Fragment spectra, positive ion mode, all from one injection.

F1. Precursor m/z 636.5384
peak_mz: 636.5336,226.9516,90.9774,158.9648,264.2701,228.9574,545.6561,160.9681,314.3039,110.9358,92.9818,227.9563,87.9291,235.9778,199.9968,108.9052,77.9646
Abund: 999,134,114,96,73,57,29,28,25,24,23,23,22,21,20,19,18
Likely inorganic or metal-containing ion. Confidence 0.65. RT = 762 s

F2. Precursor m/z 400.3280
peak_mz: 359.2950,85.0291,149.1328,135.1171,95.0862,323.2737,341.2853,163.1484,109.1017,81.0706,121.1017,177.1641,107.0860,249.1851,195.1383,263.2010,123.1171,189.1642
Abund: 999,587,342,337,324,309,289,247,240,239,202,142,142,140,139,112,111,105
By mass alone: 163.1484 C12H19+, 149.1328 C11H17+, 135.1171 C10H15+, 123.1171 C9H15+, 121.1017 C9H13+, 109.1017 C8H13+, 107.0860 C8H11+, 95.0862 C7H11+, 85.0291 C4H5O2+, 81.0706 C6H9+. RT = 592 s

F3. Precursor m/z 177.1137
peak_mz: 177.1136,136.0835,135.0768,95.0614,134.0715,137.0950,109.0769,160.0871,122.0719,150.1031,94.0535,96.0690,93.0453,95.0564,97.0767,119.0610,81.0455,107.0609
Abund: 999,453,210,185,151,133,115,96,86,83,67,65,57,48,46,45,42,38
The ion is C9H13N4+. Confidence 1.00. RT = 809 s.
Peaks: 81.0455 C4H5N2+ (C5H8N2 lost) | 93.0453 C5H5N2+ (C4H8N2 lost) | 94.0535 C5H6N2+• | 95.0614 C5H7N2+ (C4H6N2 lost) | 97.0767 C5H9N2+ (C4H4N2 lost) | 107.0609 C6H7N2+ (C3H6N2 lost) | 109.0769 C6H9N2+ (C3H4N2 lost) | 119.0610 C7H7N2+ (C2H6N2 lost) | 122.0719 C6H8N3+ (C3H5N lost) | 134.0715 C7H8N3+ (C2H5N lost) | 137.0950 C7H11N3+• | 150.1031 C8H12N3+ (HCN lost) | 160.0871 C9H10N3+ (NH3 lost) | 177.1136 C9H13N4+ precursor

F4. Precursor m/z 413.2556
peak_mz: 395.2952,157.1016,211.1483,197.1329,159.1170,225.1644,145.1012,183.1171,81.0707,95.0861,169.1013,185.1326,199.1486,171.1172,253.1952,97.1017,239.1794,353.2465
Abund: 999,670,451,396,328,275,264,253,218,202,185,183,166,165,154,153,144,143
By mass alone: 171.1172 C13H15+, 169.1013 C13H13+, 159.1170 C12H15+, 157.1016 C12H13+, 145.1012 C11H13+, 97.1017 C7H13+, 95.0861 C7H11+, 81.0707 C6H9+. RT = 485 s

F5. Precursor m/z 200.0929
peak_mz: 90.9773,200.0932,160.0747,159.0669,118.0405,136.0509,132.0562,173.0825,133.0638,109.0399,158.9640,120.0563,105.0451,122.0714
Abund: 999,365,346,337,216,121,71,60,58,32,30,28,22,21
The ion is C10H10N5+. RT = 754 s

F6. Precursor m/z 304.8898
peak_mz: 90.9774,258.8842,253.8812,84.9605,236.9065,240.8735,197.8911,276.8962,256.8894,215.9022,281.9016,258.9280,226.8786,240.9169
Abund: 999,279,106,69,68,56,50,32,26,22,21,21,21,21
Likely inorganic or metal-containing ion. Confidence 0.80. RT = 834 s

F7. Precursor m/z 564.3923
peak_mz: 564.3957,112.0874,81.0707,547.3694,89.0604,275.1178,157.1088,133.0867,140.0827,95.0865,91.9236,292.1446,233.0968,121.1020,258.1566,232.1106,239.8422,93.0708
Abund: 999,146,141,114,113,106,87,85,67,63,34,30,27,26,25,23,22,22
By mass alone: 157.1088 C6H13N4O+, 133.0867 C6H13O3+, 121.1020 C9H13+, 112.0874 C5H10N3+, 89.0604 C4H9O2+, 81.0707 C6H9+. Possible markers: 133.0867 (polyethylene glycol unit), 89.0604 (polyethylene glycol unit). RT = 545 s

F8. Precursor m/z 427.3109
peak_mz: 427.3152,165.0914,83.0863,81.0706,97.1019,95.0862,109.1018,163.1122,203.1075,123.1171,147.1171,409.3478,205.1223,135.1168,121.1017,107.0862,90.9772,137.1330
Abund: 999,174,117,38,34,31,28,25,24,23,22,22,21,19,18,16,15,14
By mass alone: 163.1122 C11H15O+, 147.1171 C11H15+, 137.1330 C10H17+, 135.1168 C10H15+, 123.1171 C9H15+, 121.1017 C9H13+, 109.1018 C8H13+, 107.0862 C8H11+, 97.1019 C7H13+, 95.0862 C7H11+, 83.0863 C6H11+, 81.0706 C6H9+. RT = 676 s

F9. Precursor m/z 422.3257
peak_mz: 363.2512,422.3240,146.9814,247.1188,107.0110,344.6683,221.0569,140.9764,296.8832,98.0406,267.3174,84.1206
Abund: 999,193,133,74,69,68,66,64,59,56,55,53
Probably CAR 16:0, C23H45NO4, as [M+Na]+. Confidence 0.83. RT = 585 s.
Peaks: 107.0110 C4H4NaO2+ | 363.2512 C20H36NaO4+ (C3H9N lost) | 422.3240 C23H45NNaO4+ precursor

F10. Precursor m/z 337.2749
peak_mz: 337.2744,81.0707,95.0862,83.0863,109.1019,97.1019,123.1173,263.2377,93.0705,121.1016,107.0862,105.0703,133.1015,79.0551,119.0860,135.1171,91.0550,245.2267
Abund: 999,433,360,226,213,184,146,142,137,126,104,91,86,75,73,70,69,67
A weak lead: MG 18:2, C21H38O4, [M+H-H2O]+. Confidence 0.58. RT = 612 s.
Peaks: 79.0551 C6H7+ | 81.0707 C6H9+ | 83.0863 C6H11+ | 91.0550 C7H7+ | 93.0705 C7H9+ | 95.0862 C7H11+ | 97.1019 C7H13+ | 105.0703 C8H9+ | 107.0862 C8H11+ | 109.1019 C8H13+ | 119.0860 C9H11+ | 121.1016 C9H13+ | 123.1173 C9H15+ | 133.1015 C10H13+ | 135.1171 C10H15+ | 245.2267 C18H29+ (C3H8O3 lost) | 263.2377 C18H31O+ (C3H6O2 lost) | 337.2744 C21H37O3+ precursor

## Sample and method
Organism or sample type: Mus musculus
Instrument: Q Exactive
Extract: methanol-water (4:1)
Material: feces
Treatment: iron-enriched diet (0.6% Fe)
Method: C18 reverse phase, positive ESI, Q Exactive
Health: healthy
Time: day 96
Dataset: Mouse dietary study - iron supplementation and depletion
